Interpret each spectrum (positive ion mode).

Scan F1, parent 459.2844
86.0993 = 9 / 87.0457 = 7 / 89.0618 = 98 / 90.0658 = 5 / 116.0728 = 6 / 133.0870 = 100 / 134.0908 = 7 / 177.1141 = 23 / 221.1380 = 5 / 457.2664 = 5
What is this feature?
Likely decaethylene glycol, OCCOCCOCCOCCOCCOCCOCCOCCOCCOCCO (C20H42O11, [M+H]+). Class: Organooxygen compounds. Observed at 3.1 min.
Peak formulas, by exact mass: 87.0457 = C4H7O2+ | 89.0618 = C4H9O2+ from *CCOCCO | 133.0870 = C6H13O3+ from *CCOCCOCCO | 177.1141 = C8H17O4+ from *CCOCCOCCOCCO | 221.1380 = C10H21O5+ from *CCOCCOCCOCCOCCO
Ranked candidates for C20H42O11 [M+H]+: decaethylene glycol, OCCOCCOCCOCCOCCOCCOCCOCCOCCOCCO, p=0.87 | none of these, p=0.13

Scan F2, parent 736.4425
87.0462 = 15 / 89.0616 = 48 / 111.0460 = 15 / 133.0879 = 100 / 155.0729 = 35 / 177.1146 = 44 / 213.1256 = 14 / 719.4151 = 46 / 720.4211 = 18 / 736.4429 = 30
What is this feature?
Precursor loses NH3 to 719.4151. Low-mass fragments fit 89.0616 C4H9O2+, 87.0462 C4H7O2+. Tentative formulas, best first: C36H67NO12P+, score 0.41. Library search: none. Observed at 3.5 min.

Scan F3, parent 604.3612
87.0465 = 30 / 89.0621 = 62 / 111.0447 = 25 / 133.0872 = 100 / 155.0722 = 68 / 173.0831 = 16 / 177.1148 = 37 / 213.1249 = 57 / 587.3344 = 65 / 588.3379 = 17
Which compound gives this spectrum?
Ion formula probably C26H54NO14+. This scan alone may not settle the call. Observed at 3.3 min.
Peak formulas, by exact mass: 111.0447 = C6H7O2+ | 133.0872 = C6H13O3+ | 155.0722 = C8H11O3+ | 173.0831 = C8H13O4+ | 587.3344 = C26H51O14+

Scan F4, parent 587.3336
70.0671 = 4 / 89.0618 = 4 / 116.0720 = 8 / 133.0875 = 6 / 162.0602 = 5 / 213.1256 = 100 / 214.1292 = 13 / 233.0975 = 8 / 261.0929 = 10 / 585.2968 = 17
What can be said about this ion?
Ion formula probably C26H51O14+. This scan alone may not settle the call. Observed at 3.3 min.

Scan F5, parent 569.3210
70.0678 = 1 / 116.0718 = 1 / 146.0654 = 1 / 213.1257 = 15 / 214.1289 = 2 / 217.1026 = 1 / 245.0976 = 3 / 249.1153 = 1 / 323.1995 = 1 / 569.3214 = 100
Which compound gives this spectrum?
Likely dodecaethylene glycol, OCCOCCOCCOCCOCCOCCOCCOCCOCCOCCOCCOCCO (C24H50O13, [M+Na]+). Another ion of the same compound would help confirm this. Observed at 3.3 min.
Peak formulas, by exact mass: 217.1026 = C17H13+ | 249.1153 = C14H17O4+ | 569.3214 = C24H50NaO13+ precursor

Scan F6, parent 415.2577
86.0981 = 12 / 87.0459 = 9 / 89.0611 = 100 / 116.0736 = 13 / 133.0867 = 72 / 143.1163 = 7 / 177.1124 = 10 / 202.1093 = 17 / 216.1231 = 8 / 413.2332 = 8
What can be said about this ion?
Low-mass fragments fit 89.0611 C4H9O2+, 87.0459 C4H7O2+, 86.0981 C5H12N+. No formula scored well. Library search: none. Observed at 3.0 min.

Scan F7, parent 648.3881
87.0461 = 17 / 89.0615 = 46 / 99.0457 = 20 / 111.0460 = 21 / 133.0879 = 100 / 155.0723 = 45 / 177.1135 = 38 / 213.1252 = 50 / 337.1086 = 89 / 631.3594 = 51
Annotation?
Likely formula C28H54O15 ([M+NH4]+, ion C28H58NO15+). Observed at 3.4 min.
Peak formulas, by exact mass: 87.0461 = C4H7O2+ | 89.0615 = C4H9O2+ | 99.0457 = C5H7O2+ | 111.0460 = C6H7O2+ | 133.0879 = C6H13O3+ | 155.0723 = C8H11O3+ | 177.1135 = C8H17O4+ | 337.1086 = C20H17O5+ | 631.3594 = C28H55O15+
Ranked candidates for C28H54O15 [M+NH4]+: O=C(O)CCCCC(=O)OCCOCCOCCOCCOCCOCCOCCOCCOCCOCCOCCO, p=0.04 | OCCOCCOCCOCCOCCOCCOC1COC2C(OCCOCCOCCOCCOCCO)COC12 (in silico), p=0.03 | O=C(CCCCC(=O)OCCOCCOCCOCCOCCOCCO)OCCOCCOCCOCCOCCO (in silico), p=0.03 | none of these, p=0.90

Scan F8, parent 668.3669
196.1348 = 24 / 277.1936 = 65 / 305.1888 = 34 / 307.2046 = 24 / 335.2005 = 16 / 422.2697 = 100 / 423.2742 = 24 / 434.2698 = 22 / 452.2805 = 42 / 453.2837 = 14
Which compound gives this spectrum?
Tentative formulas, best first: C34H54NO12+, score 0.67. If C34H54NO12+: peaks explained: 335.2005 C23H27O2+, 307.2046 C22H27O+, 305.1888 C22H25O+, 277.1936 C21H25+, 196.1348 C11H18NO2+. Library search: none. Observed at 3.0 min.

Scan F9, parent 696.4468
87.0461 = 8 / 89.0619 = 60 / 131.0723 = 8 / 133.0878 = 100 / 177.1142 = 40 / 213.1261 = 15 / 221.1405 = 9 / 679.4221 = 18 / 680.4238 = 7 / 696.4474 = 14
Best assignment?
[M+NH4]+ of C30H62O16; best candidate, uncertain: HO-PEG15-OH, OCCOCCOCCOCCOCCOCCOCCOCCOCCOCCOCCOCCOCCOCCOCCO. This scan alone may not settle the call. Observed at 3.6 min.
Peak formulas, by exact mass: 87.0461 = C4H7O2+ | 89.0619 = C4H9O2+ | 131.0723 = C6H11O3+ | 133.0878 = C6H13O3+ | 177.1142 = C8H17O4+ | 213.1261 = C15H17O+ | 221.1405 = C10H21O5+ | 679.4221 = C30H63O16+ | 696.4474 = C30H66NO16+ precursor
Ranked candidates for C30H62O16 [M+NH4]+: HO-PEG15-OH, OCCOCCOCCOCCOCCOCCOCCOCCOCCOCCOCCOCCOCCOCCOCCO, p=0.68 | none of these, p=0.32

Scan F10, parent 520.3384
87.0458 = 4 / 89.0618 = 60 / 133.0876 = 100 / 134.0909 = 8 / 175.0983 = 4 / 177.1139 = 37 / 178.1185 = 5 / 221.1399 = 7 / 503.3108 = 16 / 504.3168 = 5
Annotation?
Likely undecaethylene glycol, OCCOCCOCCOCCOCCOCCOCCOCCOCCOCCOCCO (C22H46O12, [M+NH4]+). Class: Organooxygen compounds. Observed at 3.2 min.
Peak formulas, by exact mass: 87.0458 = C4H7O2+ | 89.0618 = C4H9O2+ from *CCOCCO | 133.0876 = C6H13O3+ from *CCOCCOCCO | 177.1139 = C8H17O4+ from *CCOCCOCCOCCO | 221.1399 = C10H21O5+ from *CCOCCOCCOCCOCCO | 503.3108 = C22H47O12+
Ranked candidates for C22H46O12 [M+NH4]+: undecaethylene glycol, OCCOCCOCCOCCOCCOCCOCCOCCOCCOCCOCCO, p=0.85 | none of these, p=0.15

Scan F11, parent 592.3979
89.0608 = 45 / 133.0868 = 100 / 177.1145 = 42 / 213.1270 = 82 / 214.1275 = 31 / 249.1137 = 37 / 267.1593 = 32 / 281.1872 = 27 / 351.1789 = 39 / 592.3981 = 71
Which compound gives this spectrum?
Ion formula probably C26H58NO13+. This scan alone may not settle the call. Observed at 3.3 min.
Peak formulas, by exact mass: 89.0608 = C4H9O2+ | 133.0868 = C6H13O3+ | 177.1145 = C8H17O4+ | 213.1270 = C15H17O+ | 249.1137 = C14H17O4+ | 267.1593 = C15H23O4+ | 592.3981 = C26H58NO13+ precursor

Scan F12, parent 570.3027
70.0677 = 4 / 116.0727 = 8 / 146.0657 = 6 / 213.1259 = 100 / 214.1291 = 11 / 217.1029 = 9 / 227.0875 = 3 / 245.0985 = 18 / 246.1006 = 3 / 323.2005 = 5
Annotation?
Ion formula probably C26H44N5O7S+. This scan alone may not settle the call. Observed at 3.4 min.
Peak formulas, by exact mass: 116.0727 = C5H10NO2+ | 146.0657 = C6H12NOS+

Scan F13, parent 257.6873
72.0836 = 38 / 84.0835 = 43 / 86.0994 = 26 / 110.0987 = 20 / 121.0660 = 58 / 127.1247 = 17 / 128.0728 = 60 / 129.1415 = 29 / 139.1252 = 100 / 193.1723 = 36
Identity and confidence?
No formula scored well. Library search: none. Observed at 3.5 min.

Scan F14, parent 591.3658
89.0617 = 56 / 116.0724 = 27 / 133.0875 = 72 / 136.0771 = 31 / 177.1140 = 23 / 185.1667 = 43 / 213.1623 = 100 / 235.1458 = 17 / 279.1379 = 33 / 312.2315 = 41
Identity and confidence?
Likely HO-PEG13-OH, OCCOCCOCCOCCOCCOCCOCCOCCOCCOCCOCCOCCOCCO (C26H54O14, [M+H]+). Observed at 3.4 min.
Peak formulas, by exact mass: 89.0617 = C4H9O2+ from *CCOCCO | 133.0875 = C6H13O3+ from *CCOCCOCCO | 177.1140 = C8H17O4+ from *CCOCCOCCOCCO | 213.1623 = C16H21+ | 279.1379 = C19H19O2+
Ranked candidates for C26H54O14 [M+H]+: HO-PEG13-OH, OCCOCCOCCOCCOCCOCCOCCOCCOCCOCCOCCOCCOCCO, p=0.85 | none of these, p=0.15

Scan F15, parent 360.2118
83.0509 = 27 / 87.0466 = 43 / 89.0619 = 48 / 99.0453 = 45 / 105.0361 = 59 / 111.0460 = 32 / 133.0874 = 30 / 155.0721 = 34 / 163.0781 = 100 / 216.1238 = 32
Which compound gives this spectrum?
Low-mass fragments fit 89.0619 C4H9O2+. No formula scored well. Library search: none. Observed at 3.5 min.

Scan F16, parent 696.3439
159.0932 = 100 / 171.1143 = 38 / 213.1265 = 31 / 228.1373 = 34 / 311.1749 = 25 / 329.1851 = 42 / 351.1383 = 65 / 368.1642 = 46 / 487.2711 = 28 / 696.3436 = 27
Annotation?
[M+H]+ of C34H45N7O9; a weak lead is CC(NC(=O)C(N)C(C)C)C(=O)NCC(=O)NC(C(=O)NC(Cc1c[nH]c2ccccc12)C(=O)NC(Cc1ccc(O)cc1)C(=O)O)C(C)O or something close to it. Class: Polypeptides. Observed at 3.3 min.
Peak formulas, by exact mass: 159.0932 = C10H11N2+ | 171.1143 = C8H15N2O2+ | 696.3436 = C34H46N7O9+ precursor
Ranked candidates for C34H45N7O9 [M+H]+: CC(NC(=O)C(N)C(C)C)C(=O)NCC(=O)NC(C(=O)NC(Cc1c[nH]c2ccccc12)C(=O)NC(Cc1ccc(O)cc1)C(=O)O)C(C)O, p=0.41 | none of these, p=0.59

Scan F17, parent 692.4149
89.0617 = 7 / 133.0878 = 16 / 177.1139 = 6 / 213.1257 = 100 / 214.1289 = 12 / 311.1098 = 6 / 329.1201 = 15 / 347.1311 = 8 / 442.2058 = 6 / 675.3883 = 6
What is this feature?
Ion formula probably C30H62NO16+. This scan alone may not settle the call. Observed at 3.5 min.

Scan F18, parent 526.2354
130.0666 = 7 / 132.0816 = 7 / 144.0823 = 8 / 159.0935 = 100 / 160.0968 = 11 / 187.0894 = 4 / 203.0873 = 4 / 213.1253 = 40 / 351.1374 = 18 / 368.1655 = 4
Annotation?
Likely formula C26H31N5O7 ([M+H]+, ion C26H32N5O7+). This scan alone may not settle the call. Observed at 3.2 min.
Peak formulas, by exact mass: 130.0666 = C9H8N+ | 132.0816 = C9H10N+ | 144.0823 = C10H10N+ | 159.0935 = C10H11N2+ | 187.0894 = C11H11N2O+ | 203.0873 = C16H11+ | 213.1253 = C10H17N2O3+
Ranked candidates for C26H31N5O7 [M+H]+: CC(O)C(NC(=O)CN)C(=O)NC(Cc1c[nH]c2ccccc12)C(=O)NC(Cc1ccc(O)cc1)C(=O)O (in silico), p=0.15 | none of these, p=0.85

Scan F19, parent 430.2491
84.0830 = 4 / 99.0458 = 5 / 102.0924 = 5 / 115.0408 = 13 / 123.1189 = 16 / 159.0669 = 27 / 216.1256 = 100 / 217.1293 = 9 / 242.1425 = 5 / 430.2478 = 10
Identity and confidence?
Likely COC(=O)CCC(=O)OCCN1C(C)(C)CC(OC(=O)CCC(=O)OC)CC1(C)C (C21H35NO8, [M+H]+). Class: Carboxylic acids and derivatives. Observed at 3.4 min.
Peak formulas, by exact mass: 84.0830 = C5H10N+ tetrahydropyridinium (piperidine type) | 99.0458 = C5H7O2+ | 102.0924 = C5H12NO+ | 115.0408 = C5H7O3+ from *C(=O)CCC(=O)OC | 123.1189 = C9H15+ | 159.0669 = C7H11O4+ from *CCOC(=O)CCC(=O)OC | 216.1256 = C10H18NO4+ | 242.1425 = C12H20NO4+ | 430.2478 = C21H36NO8+ precursor
Ranked candidates for C21H35NO8 [M+H]+: COC(=O)CCC(=O)OCCN1C(C)(C)CC(OC(=O)CCC(=O)OC)CC1(C)C, p=0.78 | none of these, p=0.22

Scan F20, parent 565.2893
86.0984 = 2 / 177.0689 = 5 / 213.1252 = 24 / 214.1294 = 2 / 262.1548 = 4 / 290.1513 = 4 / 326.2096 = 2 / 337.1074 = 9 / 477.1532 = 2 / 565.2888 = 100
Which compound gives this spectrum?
Low-mass fragments fit 86.0984 C5H12N+. No formula scored well. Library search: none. Observed at 3.2 min.

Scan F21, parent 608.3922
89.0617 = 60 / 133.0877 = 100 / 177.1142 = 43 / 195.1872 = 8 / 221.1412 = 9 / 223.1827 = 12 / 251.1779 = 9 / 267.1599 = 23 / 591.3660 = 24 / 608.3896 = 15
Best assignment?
[M+NH4]+ of C26H54O14; best candidate, uncertain: HO-PEG13-OH, OCCOCCOCCOCCOCCOCCOCCOCCOCCOCCOCCOCCOCCO. Class: Organooxygen compounds. This scan alone may not settle the call. Observed at 3.4 min.
Peak formulas, by exact mass: 89.0617 = C4H9O2+ | 133.0877 = C6H13O3+ | 177.1142 = C8H17O4+ | 221.1412 = C10H21O5+ | 251.1779 = C19H23+ | 267.1599 = C15H23O4+ | 591.3660 = C26H55O14+ | 608.3896 = C26H58NO14+ precursor
Ranked candidates for C26H54O14 [M+NH4]+: HO-PEG13-OH, OCCOCCOCCOCCOCCOCCOCCOCCOCCOCCOCCOCCOCCO, p=0.62 | none of these, p=0.38

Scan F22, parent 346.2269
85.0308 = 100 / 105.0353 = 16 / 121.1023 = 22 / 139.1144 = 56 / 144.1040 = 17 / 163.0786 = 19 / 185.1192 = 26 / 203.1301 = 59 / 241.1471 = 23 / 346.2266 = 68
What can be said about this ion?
The ion is C17H32NO6+. Observed at 3.5 min.

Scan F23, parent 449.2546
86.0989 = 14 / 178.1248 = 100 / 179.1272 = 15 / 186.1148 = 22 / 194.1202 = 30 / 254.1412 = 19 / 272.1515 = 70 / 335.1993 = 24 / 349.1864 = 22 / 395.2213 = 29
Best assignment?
Likely formula C20H36N2O9 ([M+H]+, ion C20H37N2O9+). Class: Carboxylic acids and derivatives. Observed at 3.2 min.
Peak formulas, by exact mass: 178.1248 = C11H16NO+ | 186.1148 = C9H16NO3+ | 194.1202 = C11H16NO2+ | 254.1412 = C13H20NO4+ | 272.1515 = C13H22NO5+ | 335.1993 = C18H27N2O4+ | 349.1864 = C16H29O8+ | 395.2213 = C20H31N2O6+

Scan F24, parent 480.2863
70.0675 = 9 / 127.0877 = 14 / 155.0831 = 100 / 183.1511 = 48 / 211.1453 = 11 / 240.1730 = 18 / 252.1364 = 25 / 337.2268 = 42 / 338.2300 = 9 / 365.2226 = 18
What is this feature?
[M+H]+ of C23H37N5O6; a weak lead is CCC(C)C(NC(=O)C1CCCN1C(=O)CNC(=O)C1CCCN1)C(=O)N1CCCC1C(=O)O or something close to it. Observed at 3.0 min.
Peak formulas, by exact mass: 127.0877 = C6H11N2O+ | 155.0831 = C7H11N2O2+ | 183.1511 = C10H19N2O+ | 211.1453 = C11H19N2O2+ | 252.1364 = C12H18N3O3+
Ranked candidates for C23H37N5O6 [M+H]+: CCC(C)C(NC(=O)C1CCCN1C(=O)CNC(=O)C1CCCN1)C(=O)N1CCCC1C(=O)O, p=0.56 | CC(C)CC(NC(=O)C1CCCN1C(=O)CNC(=O)C1CCCN1)C(=O)N1CCCC1C(=O)O (in silico), p=0.03 | none of these, p=0.41

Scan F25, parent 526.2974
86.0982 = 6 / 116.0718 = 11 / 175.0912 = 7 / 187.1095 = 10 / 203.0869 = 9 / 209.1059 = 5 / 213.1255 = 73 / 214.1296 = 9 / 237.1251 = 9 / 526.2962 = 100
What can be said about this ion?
Low-mass fragments fit 116.0718 C5H10NO2+, 86.0982 C5H12N+. No formula scored well. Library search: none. Observed at 3.2 min.

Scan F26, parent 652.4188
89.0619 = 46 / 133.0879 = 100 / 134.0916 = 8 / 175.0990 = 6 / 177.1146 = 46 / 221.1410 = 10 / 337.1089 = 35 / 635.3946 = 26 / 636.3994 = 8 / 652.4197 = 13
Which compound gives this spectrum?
Likely HO-PEG14-OH, OCCOCCOCCOCCOCCOCCOCCOCCOCCOCCOCCOCCOCCOCCO (C28H58O15, [M+NH4]+). Class: Organooxygen compounds. Observed at 3.5 min.
Peak formulas, by exact mass: 89.0619 = C4H9O2+ from *CCOCCO | 133.0879 = C6H13O3+ from *CCOCCOCCO | 175.0990 = C8H15O4+ | 177.1146 = C8H17O4+ from *CCOCCOCCOCCO | 221.1410 = C10H21O5+ from *CCOCCOCCOCCOCCO | 635.3946 = C28H59O15+ | 652.4197 = C28H62NO15+ precursor
Ranked candidates for C28H58O15 [M+NH4]+: HO-PEG14-OH, OCCOCCOCCOCCOCCOCCOCCOCCOCCOCCOCCOCCOCCOCCO, p=0.85 | none of these, p=0.15

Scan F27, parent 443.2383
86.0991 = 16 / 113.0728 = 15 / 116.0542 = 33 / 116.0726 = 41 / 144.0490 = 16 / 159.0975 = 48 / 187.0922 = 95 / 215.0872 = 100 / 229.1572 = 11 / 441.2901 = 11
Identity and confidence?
Low-mass fragments fit 116.0726 C5H10NO2+, 113.0728 C5H9N2O+. No formula scored well. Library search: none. Observed at 3.4 min.

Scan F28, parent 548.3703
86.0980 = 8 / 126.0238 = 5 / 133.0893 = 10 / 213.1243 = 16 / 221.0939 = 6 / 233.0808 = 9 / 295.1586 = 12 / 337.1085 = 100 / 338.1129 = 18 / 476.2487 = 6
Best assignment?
Ion formula probably C24H54NO12+. This scan alone may not settle the call. Much of the strong signal is not assigned to this ion. Observed at 3.3 min.

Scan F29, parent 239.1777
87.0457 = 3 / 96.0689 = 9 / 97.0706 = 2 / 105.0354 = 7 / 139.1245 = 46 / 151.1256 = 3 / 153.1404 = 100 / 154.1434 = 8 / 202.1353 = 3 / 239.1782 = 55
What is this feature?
Ion formula probably C13H23N2O2+. This scan alone may not settle the call. Observed at 3.0 min.
Peak formulas, by exact mass: 105.0354 = C7H5O+ | 139.1245 = C8H15N2+ | 153.1404 = C9H17N2+ | 239.1782 = C13H23N2O2+ precursor

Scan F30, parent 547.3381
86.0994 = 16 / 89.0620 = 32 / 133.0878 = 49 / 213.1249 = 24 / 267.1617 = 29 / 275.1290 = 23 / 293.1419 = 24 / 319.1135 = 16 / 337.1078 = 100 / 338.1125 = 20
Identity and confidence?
The ion is C24H51O13+. This scan alone may not settle the call. Observed at 3.4 min.

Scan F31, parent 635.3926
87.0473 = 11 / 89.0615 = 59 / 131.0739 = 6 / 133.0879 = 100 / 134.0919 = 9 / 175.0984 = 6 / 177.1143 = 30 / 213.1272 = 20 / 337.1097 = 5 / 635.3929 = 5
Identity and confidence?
Likely HO-PEG14-OH, OCCOCCOCCOCCOCCOCCOCCOCCOCCOCCOCCOCCOCCOCCO (C28H58O15, [M+H]+). Class: Organooxygen compounds. Observed at 3.5 min.
Peak formulas, by exact mass: 89.0615 = C4H9O2+ from *CCOCCO | 133.0879 = C6H13O3+ from *CCOCCOCCO | 175.0984 = C8H15O4+ | 177.1143 = C8H17O4+ from *CCOCCOCCOCCO | 213.1272 = C15H17O+ | 635.3929 = C28H59O15+ precursor
Ranked candidates for C28H58O15 [M+H]+: HO-PEG14-OH, OCCOCCOCCOCCOCCOCCOCCOCCOCCOCCOCCOCCOCCOCCO, p=0.78 | none of these, p=0.22

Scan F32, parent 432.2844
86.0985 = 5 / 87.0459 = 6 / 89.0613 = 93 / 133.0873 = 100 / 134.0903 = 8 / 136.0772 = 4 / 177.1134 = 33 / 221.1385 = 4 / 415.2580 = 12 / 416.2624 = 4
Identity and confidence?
Likely Nonaethylene glycol, OCCOCCOCCOCCOCCOCCOCCOCCOCCO (C18H38O10, [M+NH4]+). Class: Organooxygen compounds. Observed at 3.0 min.
Peak formulas, by exact mass: 87.0459 = C4H7O2+ | 89.0613 = C4H9O2+ from *CCOCCO | 133.0873 = C6H13O3+ from *CCOCCOCCO | 177.1134 = C8H17O4+ from *CCOCCOCCOCCO | 221.1385 = C10H21O5+ from *CCOCCOCCOCCOCCO | 415.2580 = C18H39O10+
Ranked candidates for C18H38O10 [M+NH4]+: Nonaethylene glycol, OCCOCCOCCOCCOCCOCCOCCOCCOCCO, p=0.85 | none of these, p=0.15

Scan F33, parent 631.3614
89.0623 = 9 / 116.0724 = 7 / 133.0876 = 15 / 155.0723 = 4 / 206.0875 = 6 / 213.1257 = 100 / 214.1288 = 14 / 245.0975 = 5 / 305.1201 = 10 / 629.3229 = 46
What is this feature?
Ion formula probably C28H55O15+. This scan alone may not settle the call. Observed at 3.4 min.

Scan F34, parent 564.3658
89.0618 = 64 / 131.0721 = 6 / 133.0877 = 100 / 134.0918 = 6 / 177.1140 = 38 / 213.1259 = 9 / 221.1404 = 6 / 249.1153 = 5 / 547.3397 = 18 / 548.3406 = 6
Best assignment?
[M+NH4]+ of C24H50O13; a weak lead is dodecaethylene glycol, OCCOCCOCCOCCOCCOCCOCCOCCOCCOCCOCCOCCO or something close to it. This scan alone may not settle the call. Observed at 3.3 min.
Peak formulas, by exact mass: 89.0618 = C4H9O2+ | 131.0721 = C6H11O3+ | 133.0877 = C6H13O3+ | 177.1140 = C8H17O4+ | 213.1259 = C15H17O+ | 221.1404 = C10H21O5+ | 249.1153 = C14H17O4+ | 547.3397 = C24H51O13+
Ranked candidates for C24H50O13 [M+NH4]+: dodecaethylene glycol, OCCOCCOCCOCCOCCOCCOCCOCCOCCOCCOCCOCCO, p=0.42 | none of these, p=0.58

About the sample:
Sample origin: Homo sapiens
Mass spectrometer: maXis
Preparation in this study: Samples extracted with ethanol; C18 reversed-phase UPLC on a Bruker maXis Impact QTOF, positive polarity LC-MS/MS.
Clinical group: healthy late preterm infant
Material: feces
Method: C18 RP-UPLC maXis Impact positive mode
